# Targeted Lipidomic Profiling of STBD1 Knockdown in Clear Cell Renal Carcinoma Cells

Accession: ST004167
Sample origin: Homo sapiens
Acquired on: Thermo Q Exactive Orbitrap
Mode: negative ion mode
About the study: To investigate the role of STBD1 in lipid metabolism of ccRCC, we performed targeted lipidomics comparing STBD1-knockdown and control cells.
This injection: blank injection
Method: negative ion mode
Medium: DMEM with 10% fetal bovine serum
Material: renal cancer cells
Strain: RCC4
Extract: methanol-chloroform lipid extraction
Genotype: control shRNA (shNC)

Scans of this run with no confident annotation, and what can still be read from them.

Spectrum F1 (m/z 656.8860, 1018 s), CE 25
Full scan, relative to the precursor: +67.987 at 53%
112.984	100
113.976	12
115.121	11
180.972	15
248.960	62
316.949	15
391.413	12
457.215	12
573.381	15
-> Likely inorganic or metal-containing ion.

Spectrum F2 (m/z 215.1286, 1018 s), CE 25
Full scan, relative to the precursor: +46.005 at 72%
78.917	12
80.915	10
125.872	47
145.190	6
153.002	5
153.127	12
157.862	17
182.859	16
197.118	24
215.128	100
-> Tentative composition C11H19O4-. A better scan would help confirm this.

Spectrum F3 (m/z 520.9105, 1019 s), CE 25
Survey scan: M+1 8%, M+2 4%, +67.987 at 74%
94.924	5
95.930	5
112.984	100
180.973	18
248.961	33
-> Likely inorganic or metal-containing ion.

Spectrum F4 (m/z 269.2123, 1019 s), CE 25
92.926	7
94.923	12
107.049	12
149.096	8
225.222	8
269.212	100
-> Tentative composition C16H29O3-. A better scan would help confirm this. The spectrum may be mixed.

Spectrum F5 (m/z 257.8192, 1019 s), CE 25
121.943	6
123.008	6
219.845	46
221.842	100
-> Likely inorganic or metal-containing ion.

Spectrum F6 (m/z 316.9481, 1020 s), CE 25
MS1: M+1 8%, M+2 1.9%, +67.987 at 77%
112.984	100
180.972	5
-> Likely inorganic or metal-containing ion.

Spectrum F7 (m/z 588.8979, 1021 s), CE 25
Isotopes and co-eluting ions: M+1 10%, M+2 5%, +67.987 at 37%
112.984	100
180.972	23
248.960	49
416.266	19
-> Likely inorganic or metal-containing ion.

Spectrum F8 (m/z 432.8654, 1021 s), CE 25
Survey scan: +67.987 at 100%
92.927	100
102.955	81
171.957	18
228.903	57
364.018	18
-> Likely inorganic or metal-containing ion.

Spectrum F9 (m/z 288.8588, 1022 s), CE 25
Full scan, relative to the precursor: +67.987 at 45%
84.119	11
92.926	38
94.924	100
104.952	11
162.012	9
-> Likely inorganic or metal-containing ion.

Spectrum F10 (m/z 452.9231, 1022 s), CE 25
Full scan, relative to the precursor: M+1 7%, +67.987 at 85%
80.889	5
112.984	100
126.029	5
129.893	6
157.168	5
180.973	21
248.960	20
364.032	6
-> Likely inorganic or metal-containing ion.

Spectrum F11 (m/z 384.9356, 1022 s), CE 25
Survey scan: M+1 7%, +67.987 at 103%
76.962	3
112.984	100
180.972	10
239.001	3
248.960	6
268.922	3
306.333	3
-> Reads as salt cluster ion (C6O6F9Na2-).

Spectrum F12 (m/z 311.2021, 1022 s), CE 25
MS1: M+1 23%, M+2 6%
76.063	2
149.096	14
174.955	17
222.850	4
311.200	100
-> C21H27O2-; most likely C21H28O2 as [M-H]-. No structure assigned.

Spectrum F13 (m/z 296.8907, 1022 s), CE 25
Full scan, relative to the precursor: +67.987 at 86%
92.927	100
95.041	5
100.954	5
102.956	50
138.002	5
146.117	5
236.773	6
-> Reads as salt cluster ion (C3H3O6Cl2Na4-). A better scan would help confirm this.

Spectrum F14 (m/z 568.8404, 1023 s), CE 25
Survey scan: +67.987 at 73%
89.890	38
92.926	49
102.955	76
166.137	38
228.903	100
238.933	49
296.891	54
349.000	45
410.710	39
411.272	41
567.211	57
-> Likely inorganic or metal-containing ion.

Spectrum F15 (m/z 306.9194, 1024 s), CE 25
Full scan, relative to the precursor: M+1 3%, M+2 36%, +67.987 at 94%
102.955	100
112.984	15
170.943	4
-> Likely inorganic or metal-containing ion.

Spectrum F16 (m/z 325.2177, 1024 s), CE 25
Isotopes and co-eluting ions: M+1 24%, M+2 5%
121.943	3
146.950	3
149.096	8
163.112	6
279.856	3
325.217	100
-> C22H29O2-; most likely C22H30O2 as [M-H]-. No structure assigned.
Ranked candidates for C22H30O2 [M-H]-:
  CC(C)(C)c1ccc(O)c(CCc2cc(C(C)(C)C)ccc2O)c1 7%
  CC(C)(C)c1cccc(CCc2cccc(C(C)(C)C)c2O)c1O 6%
  Cc1cc(Cc2cc(C)cc(C(C)(C)C)c2O)c(O)c(C(C)C)c1 4%
  none of these 83%

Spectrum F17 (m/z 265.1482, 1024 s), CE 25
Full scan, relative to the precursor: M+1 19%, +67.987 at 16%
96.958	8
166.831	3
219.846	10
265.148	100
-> Likely inorganic or metal-containing ion. A better scan would help confirm this.

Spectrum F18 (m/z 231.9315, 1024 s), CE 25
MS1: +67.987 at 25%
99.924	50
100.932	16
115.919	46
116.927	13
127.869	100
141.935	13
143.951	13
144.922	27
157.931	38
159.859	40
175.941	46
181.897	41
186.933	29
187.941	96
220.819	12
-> Likely inorganic or metal-containing ion.

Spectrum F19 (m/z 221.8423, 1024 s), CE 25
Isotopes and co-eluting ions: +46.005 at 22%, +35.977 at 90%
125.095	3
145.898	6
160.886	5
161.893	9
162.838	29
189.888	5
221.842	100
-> Likely inorganic or metal-containing ion.
